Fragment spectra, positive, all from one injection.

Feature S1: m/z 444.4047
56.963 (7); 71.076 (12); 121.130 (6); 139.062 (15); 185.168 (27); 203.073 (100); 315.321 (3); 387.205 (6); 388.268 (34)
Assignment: Ion formula C26H54NO4+; adduct and structure open. This scan alone may not settle the call. RT 18.9 min.

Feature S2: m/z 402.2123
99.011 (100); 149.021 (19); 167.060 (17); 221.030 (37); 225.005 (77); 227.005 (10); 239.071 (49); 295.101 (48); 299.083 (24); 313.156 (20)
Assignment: Reads as siloxane background ion. This scan alone may not settle the call. (p = 0.93). RT 18.9 min.

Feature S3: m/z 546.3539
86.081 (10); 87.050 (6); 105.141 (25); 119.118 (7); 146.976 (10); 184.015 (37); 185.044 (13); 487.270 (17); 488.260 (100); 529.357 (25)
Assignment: Ion formula C26H54NNaO7P+; adduct and structure open. This scan alone may not settle the call. Some main peaks are unassigned, so the spectrum may be mixed. RT 18.9 min.

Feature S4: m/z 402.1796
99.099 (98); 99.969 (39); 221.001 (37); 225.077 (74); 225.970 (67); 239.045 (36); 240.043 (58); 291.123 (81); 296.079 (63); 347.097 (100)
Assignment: No confident formula. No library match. RT 18.9 min.

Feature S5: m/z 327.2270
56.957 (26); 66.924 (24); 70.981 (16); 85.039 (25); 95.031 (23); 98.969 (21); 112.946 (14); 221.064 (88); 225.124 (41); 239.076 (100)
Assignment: No confident formula. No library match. RT 18.9 min.

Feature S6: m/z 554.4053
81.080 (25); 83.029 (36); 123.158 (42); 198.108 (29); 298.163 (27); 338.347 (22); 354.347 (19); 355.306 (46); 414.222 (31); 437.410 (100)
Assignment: Tentative composition C31H56NO7+. Some main peaks are unassigned, so the spectrum may be mixed. RT 18.9 min.

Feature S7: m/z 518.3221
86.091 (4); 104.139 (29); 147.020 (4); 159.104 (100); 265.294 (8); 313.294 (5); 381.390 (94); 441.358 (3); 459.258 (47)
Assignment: Tentative composition C24H50NNaO7P+. This scan alone may not settle the call. Some main peaks are unassigned, so the spectrum may be mixed. RT 18.9 min.

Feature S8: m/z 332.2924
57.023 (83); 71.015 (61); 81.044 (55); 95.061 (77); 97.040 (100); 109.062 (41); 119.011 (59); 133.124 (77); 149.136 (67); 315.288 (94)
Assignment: Tentative composition C20H39NNaO+. Another ion of the same compound would help confirm this. Some main peaks are unassigned, so the spectrum may be mixed. RT 18.9 min.

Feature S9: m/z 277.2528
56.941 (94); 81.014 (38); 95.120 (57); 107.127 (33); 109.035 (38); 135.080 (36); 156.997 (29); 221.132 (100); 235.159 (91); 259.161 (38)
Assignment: No confident formula. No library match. RT 18.9 min.

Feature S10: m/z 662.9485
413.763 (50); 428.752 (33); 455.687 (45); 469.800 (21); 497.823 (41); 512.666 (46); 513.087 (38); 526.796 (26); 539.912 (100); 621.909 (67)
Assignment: Reads as inorganic or metal-containing ion. (p = 0.65). RT 18.9 min.

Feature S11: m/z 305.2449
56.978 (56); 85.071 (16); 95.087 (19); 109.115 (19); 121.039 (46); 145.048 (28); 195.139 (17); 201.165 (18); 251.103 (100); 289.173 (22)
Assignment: Tentative composition C18H34NaO2+. Another ion of the same compound would help confirm this. Some main peaks are unassigned, so the spectrum may be mixed. RT 18.9 min.

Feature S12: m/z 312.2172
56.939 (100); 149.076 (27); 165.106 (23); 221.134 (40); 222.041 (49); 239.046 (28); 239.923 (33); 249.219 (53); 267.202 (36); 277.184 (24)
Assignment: Tentative composition C17H30NO4+. Some main peaks are unassigned, so the spectrum may be mixed. RT 18.9 min.

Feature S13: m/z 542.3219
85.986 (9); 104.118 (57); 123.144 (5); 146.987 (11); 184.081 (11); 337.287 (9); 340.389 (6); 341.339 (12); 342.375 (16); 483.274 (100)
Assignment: Ion formula C26H50NNaO7P+; adduct and structure open. Another ion of the same compound would help confirm this. RT 18.9 min.

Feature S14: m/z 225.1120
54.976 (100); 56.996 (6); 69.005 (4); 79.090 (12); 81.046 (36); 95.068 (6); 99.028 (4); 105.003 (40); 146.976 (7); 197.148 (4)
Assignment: Tentative composition C12H17O4+. This scan alone may not settle the call. Some main peaks are unassigned, so the spectrum may be mixed. RT 18.9 min.

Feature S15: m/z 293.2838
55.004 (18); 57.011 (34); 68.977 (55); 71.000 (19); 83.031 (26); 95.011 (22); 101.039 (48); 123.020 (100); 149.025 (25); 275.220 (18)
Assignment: Tentative composition C20H37O+. Another ion of the same compound would help confirm this. Some main peaks are unassigned, so the spectrum may be mixed. RT 18.9 min.

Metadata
Source: Homo sapiens
MS platform: Orbitrap Eclipse
Run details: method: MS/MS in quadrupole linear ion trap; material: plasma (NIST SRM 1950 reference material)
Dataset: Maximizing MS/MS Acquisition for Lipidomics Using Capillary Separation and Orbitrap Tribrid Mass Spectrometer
Tags: lipidomics, nanoLC, tribrid instrument
